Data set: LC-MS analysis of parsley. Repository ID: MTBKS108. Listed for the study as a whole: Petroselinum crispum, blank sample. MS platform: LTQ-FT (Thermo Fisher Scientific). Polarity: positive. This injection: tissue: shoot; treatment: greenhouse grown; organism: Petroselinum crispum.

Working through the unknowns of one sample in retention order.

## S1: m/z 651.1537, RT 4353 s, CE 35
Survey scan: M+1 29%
moz 271.1020, I 100, annotation C9H19O9+
moz 433.1715, I 5
moz 475.1250, I 2
moz 519.1313, I 67
moz 565.0897, I 7
Interpretation: Ion formula C29H31O17+; adduct and structure open. A better scan would help confirm this. (p = 0.98)

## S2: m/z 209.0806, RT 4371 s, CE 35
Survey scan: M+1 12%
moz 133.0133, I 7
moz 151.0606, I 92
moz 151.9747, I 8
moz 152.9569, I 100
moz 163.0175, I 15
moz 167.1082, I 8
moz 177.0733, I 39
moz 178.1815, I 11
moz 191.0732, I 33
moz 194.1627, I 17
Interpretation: Best ion formula, uncertain: C11H13O4+. Some main peaks are unassigned, so the spectrum may be mixed.

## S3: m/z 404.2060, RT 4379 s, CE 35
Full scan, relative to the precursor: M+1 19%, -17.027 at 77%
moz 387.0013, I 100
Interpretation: Best ion formula, uncertain: C22H30NO6+. This ion alone may not settle the call. Some main peaks are unassigned, so the spectrum may be mixed.

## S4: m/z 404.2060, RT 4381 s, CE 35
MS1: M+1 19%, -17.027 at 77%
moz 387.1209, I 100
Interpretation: Best ion formula, uncertain: C22H30NO6+. This ion alone may not settle the call. Some main peaks are unassigned, so the spectrum may be mixed.

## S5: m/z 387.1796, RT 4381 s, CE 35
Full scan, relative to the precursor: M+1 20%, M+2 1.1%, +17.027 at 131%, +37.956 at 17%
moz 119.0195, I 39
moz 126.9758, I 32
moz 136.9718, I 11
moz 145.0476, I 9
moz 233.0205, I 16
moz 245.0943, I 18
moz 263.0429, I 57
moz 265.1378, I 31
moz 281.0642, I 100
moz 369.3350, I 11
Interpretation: Best ion formula, uncertain: C22H27O6+. A better scan would help confirm this. Some main peaks are unassigned, so the spectrum may be mixed.

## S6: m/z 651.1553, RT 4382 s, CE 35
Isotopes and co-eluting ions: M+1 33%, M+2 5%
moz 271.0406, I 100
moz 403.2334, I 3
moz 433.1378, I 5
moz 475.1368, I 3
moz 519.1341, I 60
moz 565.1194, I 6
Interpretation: Ion formula C29H31O17+; adduct and structure open. A better scan would help confirm this.

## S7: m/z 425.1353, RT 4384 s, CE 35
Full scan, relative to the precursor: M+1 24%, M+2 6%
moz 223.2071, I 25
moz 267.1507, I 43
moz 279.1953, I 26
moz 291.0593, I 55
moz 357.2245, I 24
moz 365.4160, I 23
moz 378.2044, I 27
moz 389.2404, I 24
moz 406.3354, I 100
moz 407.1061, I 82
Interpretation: Best ion formula, uncertain: C22H26KO6+. This ion alone may not settle the call. Some main peaks are unassigned, so the spectrum may be mixed.

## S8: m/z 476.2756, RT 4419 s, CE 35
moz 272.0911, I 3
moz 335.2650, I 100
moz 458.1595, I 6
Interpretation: Ion formula C23H43NO7P+; adduct and structure open. A better scan would help confirm this.

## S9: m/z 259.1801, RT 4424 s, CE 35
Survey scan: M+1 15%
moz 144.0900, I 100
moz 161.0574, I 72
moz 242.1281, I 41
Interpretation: Ion formula C16H23N2O+; adduct and structure open. A better scan would help confirm this. Some main peaks are unassigned, so the spectrum may be mixed.

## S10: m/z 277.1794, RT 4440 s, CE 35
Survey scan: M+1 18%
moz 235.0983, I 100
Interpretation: Best ion formula, uncertain: C17H25O3+. A better scan would help confirm this. Some main peaks are unassigned, so the spectrum may be mixed.

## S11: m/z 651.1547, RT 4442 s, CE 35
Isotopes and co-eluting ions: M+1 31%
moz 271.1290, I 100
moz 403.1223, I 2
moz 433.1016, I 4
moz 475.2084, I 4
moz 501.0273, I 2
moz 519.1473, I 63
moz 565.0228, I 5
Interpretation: Ion formula C29H31O17+; adduct and structure open. A better scan would help confirm this. Some main peaks are unassigned, so the spectrum may be mixed.

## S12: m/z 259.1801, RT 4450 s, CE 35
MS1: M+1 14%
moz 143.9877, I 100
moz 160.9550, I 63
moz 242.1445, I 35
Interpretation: Ion formula C16H23N2O+; adduct and structure open. A better scan would help confirm this. Some main peaks are unassigned, so the spectrum may be mixed.

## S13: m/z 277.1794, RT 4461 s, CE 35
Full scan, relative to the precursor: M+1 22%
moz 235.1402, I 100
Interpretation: Ion formula C17H25O3+; adduct and structure open. A better scan would help confirm this. Some main peaks are unassigned, so the spectrum may be mixed.

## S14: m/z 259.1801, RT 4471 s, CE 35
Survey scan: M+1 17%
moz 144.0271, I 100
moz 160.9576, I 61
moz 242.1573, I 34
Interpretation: Ion formula C16H23N2O+; adduct and structure open. A better scan would help confirm this. Some main peaks are unassigned, so the spectrum may be mixed.

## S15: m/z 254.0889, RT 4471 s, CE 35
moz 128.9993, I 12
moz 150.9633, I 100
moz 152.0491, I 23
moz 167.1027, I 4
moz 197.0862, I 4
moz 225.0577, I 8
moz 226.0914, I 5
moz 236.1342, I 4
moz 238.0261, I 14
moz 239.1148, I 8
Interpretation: Best ion formula, uncertain: C16H13O3+. The selected precursor is its M+1 isotope peak.

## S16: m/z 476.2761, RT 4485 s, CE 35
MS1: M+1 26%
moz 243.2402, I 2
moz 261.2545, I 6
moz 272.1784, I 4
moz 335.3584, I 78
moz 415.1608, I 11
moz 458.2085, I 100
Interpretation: Ion formula C23H43NO7P+; adduct and structure open. A better scan would help confirm this. Some main peaks are unassigned, so the spectrum may be mixed.

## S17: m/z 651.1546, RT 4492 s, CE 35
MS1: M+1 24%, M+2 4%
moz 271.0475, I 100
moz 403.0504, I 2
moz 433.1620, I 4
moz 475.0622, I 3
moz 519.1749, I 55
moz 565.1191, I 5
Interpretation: Ion formula C29H31O17+; adduct and structure open. A better scan would help confirm this.

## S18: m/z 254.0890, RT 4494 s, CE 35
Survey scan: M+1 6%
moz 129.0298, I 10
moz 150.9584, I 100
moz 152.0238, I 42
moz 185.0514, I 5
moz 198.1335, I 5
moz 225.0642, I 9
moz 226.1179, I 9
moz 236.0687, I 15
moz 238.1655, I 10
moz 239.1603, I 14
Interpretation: Best ion formula, uncertain: C16H13O3+. The selected precursor is its M+1 isotope peak.

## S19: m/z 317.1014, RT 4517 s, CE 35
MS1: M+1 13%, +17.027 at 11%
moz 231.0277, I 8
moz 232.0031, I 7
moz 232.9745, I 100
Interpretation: Ion formula C17H17O6+; adduct and structure open. A better scan would help confirm this. Some main peaks are unassigned, so the spectrum may be mixed.

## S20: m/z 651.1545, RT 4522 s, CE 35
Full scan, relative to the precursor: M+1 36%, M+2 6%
moz 271.0230, I 100
moz 403.1162, I 2
moz 433.0806, I 5, annotation C13H21O16+
moz 475.0743, I 4
moz 501.0803, I 2
moz 519.0950, I 65
moz 565.1339, I 7
Interpretation: Ion formula C29H31O17+; adduct and structure open. A better scan would help confirm this. (p = 0.98)

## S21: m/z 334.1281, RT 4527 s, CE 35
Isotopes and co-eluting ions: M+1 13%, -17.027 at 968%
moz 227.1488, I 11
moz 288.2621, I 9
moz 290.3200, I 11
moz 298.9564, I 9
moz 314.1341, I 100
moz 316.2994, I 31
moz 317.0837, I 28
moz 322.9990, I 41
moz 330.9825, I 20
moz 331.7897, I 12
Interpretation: Best ion formula, uncertain: C17H20NO6+. This ion alone may not settle the call. Some main peaks are unassigned, so the spectrum may be mixed.

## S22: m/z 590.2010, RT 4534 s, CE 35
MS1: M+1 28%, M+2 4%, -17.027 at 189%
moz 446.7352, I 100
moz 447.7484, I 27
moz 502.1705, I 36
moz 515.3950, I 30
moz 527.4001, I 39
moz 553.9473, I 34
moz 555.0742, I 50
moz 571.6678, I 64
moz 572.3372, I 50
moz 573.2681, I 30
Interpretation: Best ion formula, uncertain: C32H32NO10+. This ion alone may not settle the call. Some main peaks are unassigned, so the spectrum may be mixed.

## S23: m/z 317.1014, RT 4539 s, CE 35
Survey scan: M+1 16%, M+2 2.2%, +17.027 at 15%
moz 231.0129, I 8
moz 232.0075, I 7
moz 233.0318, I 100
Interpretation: Best ion formula, uncertain: C17H17O6+. A better scan would help confirm this. Some main peaks are unassigned, so the spectrum may be mixed.

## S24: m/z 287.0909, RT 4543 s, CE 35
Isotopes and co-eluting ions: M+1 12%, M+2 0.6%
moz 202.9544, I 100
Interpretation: Ion formula C16H15O5+; adduct and structure open. A better scan would help confirm this. Some main peaks are unassigned, so the spectrum may be mixed.

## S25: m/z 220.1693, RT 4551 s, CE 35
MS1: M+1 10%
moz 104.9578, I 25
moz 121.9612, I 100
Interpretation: Ion formula C14H22NO+; adduct and structure open. A better scan would help confirm this. Some main peaks are unassigned, so the spectrum may be mixed.

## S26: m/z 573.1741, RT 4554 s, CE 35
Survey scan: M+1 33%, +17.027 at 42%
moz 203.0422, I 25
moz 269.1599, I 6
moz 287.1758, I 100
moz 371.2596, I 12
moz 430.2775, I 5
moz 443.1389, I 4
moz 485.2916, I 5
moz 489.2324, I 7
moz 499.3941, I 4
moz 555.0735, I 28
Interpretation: Ion formula C32H29O10+; adduct and structure open. This ion alone may not settle the call. Some main peaks are unassigned, so the spectrum may be mixed.

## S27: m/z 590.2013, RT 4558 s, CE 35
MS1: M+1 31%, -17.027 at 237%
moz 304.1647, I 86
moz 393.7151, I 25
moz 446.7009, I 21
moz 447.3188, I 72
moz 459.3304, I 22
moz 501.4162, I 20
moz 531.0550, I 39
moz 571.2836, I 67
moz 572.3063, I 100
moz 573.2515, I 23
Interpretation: Ion formula C32H32NO10+; adduct and structure open. This ion alone may not settle the call. Some main peaks are unassigned, so the spectrum may be mixed.

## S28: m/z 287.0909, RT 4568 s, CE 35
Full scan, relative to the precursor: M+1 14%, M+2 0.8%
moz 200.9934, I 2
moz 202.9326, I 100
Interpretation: Ion formula C16H15O5+; adduct and structure open. A better scan would help confirm this. Some main peaks are unassigned, so the spectrum may be mixed.

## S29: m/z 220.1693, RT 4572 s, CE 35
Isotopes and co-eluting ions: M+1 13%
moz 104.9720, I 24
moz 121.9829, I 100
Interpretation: Ion formula C14H22NO+; adduct and structure open. A better scan would help confirm this. Some main peaks are unassigned, so the spectrum may be mixed.

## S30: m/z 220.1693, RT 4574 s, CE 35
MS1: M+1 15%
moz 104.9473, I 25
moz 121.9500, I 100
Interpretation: Ion formula C14H22NO+; adduct and structure open. A better scan would help confirm this. Some main peaks are unassigned, so the spectrum may be mixed.

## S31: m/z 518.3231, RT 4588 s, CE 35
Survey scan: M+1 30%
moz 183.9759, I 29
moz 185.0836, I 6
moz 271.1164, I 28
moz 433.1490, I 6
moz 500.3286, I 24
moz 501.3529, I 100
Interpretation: Ion formula C26H49NO7P+; adduct and structure open. A better scan would help confirm this. Some main peaks are unassigned, so the spectrum may be mixed.

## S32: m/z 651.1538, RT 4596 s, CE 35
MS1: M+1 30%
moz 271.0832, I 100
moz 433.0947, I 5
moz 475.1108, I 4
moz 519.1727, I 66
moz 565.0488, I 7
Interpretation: Ion formula C29H31O17+; adduct and structure open. A better scan would help confirm this.

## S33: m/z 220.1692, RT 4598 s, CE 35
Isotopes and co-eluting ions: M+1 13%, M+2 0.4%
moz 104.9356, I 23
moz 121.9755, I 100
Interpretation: Ion formula C14H22NO+; adduct and structure open. A better scan would help confirm this. Some main peaks are unassigned, so the spectrum may be mixed.

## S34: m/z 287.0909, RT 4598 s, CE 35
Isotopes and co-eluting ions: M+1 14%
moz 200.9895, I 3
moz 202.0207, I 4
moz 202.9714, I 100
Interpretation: Ion formula C16H15O5+; adduct and structure open. A better scan would help confirm this. Some main peaks are unassigned, so the spectrum may be mixed.
